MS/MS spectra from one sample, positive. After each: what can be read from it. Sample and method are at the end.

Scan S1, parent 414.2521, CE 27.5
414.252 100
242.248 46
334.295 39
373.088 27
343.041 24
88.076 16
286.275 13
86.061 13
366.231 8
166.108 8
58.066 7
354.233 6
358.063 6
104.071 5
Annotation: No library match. Formula: undetermined. Losses from the precursor: SO3 to 334.295. Fragments with one fitting formula: 166.108 C6H16NO4+, 104.071 C4H10NO2+, 88.076 C4H10NO+, 86.061 C4H8NO+.

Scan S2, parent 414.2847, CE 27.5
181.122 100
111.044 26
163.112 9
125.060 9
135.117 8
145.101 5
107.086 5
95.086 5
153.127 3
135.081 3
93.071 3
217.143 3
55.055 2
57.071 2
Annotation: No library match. Tentative formulas, best first: C22H40NO6+ (88% of fragment height). If C22H40NO6+: fragment formulas: 181.122 C11H17O2+, 163.112 C11H15O+, 145.101 C11H13+, 135.117 C10H15+, 125.060 C7H9O2+, 111.044 C6H7O2+, 107.086 C8H11+, 95.086 C7H11+.

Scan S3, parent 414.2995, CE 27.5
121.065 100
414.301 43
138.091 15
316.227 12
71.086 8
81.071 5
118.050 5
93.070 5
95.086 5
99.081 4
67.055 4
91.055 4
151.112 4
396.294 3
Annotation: Likely formula C26H39NO3 ([M+H]+, ion C26H40NO3+). Likely class: Phenols.
Peak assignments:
67.055 C5H7+
71.086 C5H11+
81.071 C6H9+
93.070 C7H9+
95.086 C7H11+
99.081 C6H11O+
118.050 C4H8NO3+
121.065 C8H9O+
138.091 C8H12NO+
316.227 C20H30NO2+ (loss of C6H10O)
414.301 precursor

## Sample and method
Study organism: Coptis chinensis
Instrument: Q Exactive
Title: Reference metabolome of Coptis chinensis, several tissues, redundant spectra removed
